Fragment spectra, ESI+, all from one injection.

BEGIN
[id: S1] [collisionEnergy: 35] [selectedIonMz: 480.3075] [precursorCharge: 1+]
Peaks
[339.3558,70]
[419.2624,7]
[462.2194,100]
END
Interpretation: The ion is C23H47NO7P+. This scan alone may not settle the call. Some main peaks are unassigned, so the spectrum may be mixed. It comes off at 5167 s.

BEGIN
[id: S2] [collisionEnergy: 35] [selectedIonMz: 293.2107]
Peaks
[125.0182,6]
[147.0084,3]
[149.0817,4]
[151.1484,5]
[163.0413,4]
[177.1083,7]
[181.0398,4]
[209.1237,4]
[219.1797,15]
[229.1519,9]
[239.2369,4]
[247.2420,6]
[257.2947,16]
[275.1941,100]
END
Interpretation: Tentative composition C18H29O3+. This scan alone may not settle the call. Some main peaks are unassigned, so the spectrum may be mixed. It comes off at 5181 s.

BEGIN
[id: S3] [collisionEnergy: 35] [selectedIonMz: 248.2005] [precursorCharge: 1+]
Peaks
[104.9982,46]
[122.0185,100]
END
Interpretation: Tentative composition C16H26NO+. This scan alone may not settle the call. Some main peaks are unassigned, so the spectrum may be mixed. It comes off at 5159 s.

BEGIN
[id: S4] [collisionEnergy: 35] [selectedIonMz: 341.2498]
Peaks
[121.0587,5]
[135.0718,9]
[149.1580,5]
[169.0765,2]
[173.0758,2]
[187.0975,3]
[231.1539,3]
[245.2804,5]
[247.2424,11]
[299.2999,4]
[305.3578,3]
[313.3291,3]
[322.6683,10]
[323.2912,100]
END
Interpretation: Tentative composition C20H37O2S+. This scan alone may not settle the call. Some main peaks are unassigned, so the spectrum may be mixed. It comes off at 5154 s.

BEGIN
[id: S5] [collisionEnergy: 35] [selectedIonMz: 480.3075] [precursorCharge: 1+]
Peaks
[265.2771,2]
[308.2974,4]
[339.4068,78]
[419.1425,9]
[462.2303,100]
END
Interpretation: Tentative composition C23H47NO7P+. Some main peaks are unassigned, so the spectrum may be mixed. The spectrum may be mixed. It comes off at 5147 s.

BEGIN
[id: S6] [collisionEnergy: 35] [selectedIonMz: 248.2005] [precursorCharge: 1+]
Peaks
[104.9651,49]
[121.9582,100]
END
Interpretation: Tentative composition C16H26NO+. This scan alone may not settle the call. Some main peaks are unassigned, so the spectrum may be mixed. It comes off at 5161 s.

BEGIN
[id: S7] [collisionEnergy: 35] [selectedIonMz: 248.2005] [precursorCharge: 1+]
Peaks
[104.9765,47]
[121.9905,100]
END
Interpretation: Tentative composition C16H26NO+. This scan alone may not settle the call. Some main peaks are unassigned, so the spectrum may be mixed. It comes off at 5163 s.

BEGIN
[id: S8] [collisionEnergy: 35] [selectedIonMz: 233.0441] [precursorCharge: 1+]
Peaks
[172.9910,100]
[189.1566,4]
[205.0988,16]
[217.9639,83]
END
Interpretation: Likely inorganic or metal-containing ion. This scan alone may not settle the call. It comes off at 5167 s.

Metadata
Listed for the study as a whole: Petroselinum crispum, blank sample
Instrument: LTQ-FT (Thermo Fisher Scientific)
This injection: treatment: cultivation shelf grown; tissue: shoot; cultivar: Paramount; organism: Petroselinum crispum
Title: LC-MS analysis of parsley
